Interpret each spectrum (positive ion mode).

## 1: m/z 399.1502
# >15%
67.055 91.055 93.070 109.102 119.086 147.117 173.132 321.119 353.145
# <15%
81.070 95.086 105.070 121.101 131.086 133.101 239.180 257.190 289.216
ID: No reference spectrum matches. No formula scored well. Mass differences fit CH2O2 to 353.145. By mass alone: 133.101 C10H13+, 131.086 C10H11+, 121.101 C9H13+, 119.086 C9H11+, 109.102 C8H13+, 105.070 C8H9+, 95.086 C7H11+, 93.070 C7H9+, 91.055 C7H7+, 81.070 C6H9+, 67.055 C5H7+. Possible markers: 91.055 (benzyl or tropylium). Eluted at 29.7 min.

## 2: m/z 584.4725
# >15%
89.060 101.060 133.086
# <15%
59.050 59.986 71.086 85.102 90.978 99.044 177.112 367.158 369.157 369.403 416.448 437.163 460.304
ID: [M+NH4]+ of C30H62O9; a weak lead is CCCCCCCCCCCCCCOCCOCCOCCOCCOCCOCCOCCOCCO or something close to it. Eluted at 29.2 min.
Ranked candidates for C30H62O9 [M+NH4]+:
- CCCCCCCCCCCCCCOCCOCCOCCOCCOCCOCCOCCOCCO, p=30%
- CCCCCCCCCCCCOCC(C)OCC(C)OCCOCCOCCOCCOCCOCCO, p=8%
- something else, p=62%
Peak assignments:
- 177.112 C8H17O4+
- 133.086 C6H13O3+
- 101.060 C5H9O2+
- 99.044 C5H7O2+
- 89.060 C4H9O2+
- 85.102 C6H13+
- 71.086 C5H11+
- 59.050 C3H7O+

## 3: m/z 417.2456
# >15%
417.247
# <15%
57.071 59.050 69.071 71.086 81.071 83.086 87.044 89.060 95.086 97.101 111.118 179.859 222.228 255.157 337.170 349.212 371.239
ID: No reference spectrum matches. No formula scored well. By mass alone: 97.101 C7H13+, 95.086 C7H11+, 89.060 C4H9O2+, 87.044 C4H7O2+, 83.086 C6H11+, 71.086 C5H11+, 69.071 C5H9+, 57.071 C4H9+. Possible markers: 89.060 (polyethylene glycol unit). Eluted at 29.6 min.

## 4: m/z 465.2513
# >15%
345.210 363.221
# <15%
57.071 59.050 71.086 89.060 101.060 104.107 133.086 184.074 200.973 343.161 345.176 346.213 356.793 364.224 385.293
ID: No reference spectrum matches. No formula scored well. By mass alone: 101.060 C5H9O2+, 89.060 C4H9O2+, 59.050 C3H7O+. Eluted at 28.8 min.

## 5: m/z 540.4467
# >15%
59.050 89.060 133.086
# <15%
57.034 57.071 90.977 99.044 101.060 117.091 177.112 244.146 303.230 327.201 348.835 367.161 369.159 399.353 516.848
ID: [M+NH4]+ of C28H58O8; a weak lead is CCCCCCCCCCCCCCOCCOCCOCCOCCOCCOCCOCCO or something close to it. Eluted at 29.0 min.
Ranked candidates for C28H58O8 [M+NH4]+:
- CCCCCCCCCCCCCCOCCOCCOCCOCCOCCOCCOCCO, p=29%
- CCCCCCCCCCCCOCC(C)OCC(C)OCCOCCOCCOCCOCCO, p=17%
- CCCCCCCCCCCCCOCC(C)OCCOCCOCCOCCOCCOCCO, p=10%
- something else, p=44%
Peak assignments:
- 117.091 C6H13O2+
- 101.060 C5H9O2+
- 99.044 C5H7O2+
- 59.050 C3H7O+
- 57.071 C4H9+
- 57.034 C3H5O+

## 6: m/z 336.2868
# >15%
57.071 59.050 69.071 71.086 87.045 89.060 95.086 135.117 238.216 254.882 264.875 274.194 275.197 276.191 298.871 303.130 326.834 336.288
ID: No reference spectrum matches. No formula scored well. By mass alone: 135.117 C10H15+, 95.086 C7H11+, 89.060 C4H9O2+, 87.045 C4H7O2+, 71.086 C5H11+, 69.071 C5H9+. Possible markers: 89.060 (polyethylene glycol unit). Eluted at 28.8 min.

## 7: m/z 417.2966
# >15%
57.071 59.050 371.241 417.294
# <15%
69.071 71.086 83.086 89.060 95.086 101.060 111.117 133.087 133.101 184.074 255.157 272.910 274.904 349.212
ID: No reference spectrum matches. No formula scored well. By mass alone: 133.087 C6H13O3+, 111.117 C8H15+, 101.060 C5H9O2+, 95.086 C7H11+, 89.060 C4H9O2+, 83.086 C6H11+, 71.086 C5H11+, 69.071 C5H9+, 57.071 C4H9+. Possible markers: 89.060 (polyethylene glycol unit). Eluted at 29.7 min.

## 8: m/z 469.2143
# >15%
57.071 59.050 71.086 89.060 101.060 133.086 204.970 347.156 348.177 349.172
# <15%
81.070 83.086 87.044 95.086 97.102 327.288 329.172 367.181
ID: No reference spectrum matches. No formula scored well. By mass alone: 133.086 C6H13O3+, 101.060 C5H9O2+, 97.102 C7H13+, 95.086 C7H11+, 89.060 C4H9O2+, 87.044 C4H7O2+, 83.086 C6H11+, 81.070 C6H9+, 71.086 C5H11+, 57.071 C4H9+. Possible markers: 133.086 (polyethylene glycol unit), 89.060 (polyethylene glycol unit). Eluted at 28.9 min.

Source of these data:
Organism or sample type: Vulcanidas insolatus
MS platform: Q Exactive
Preparation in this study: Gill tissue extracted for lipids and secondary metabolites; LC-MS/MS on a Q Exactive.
This injection: material: gill tissue
Dataset: Bathymodiolus comp
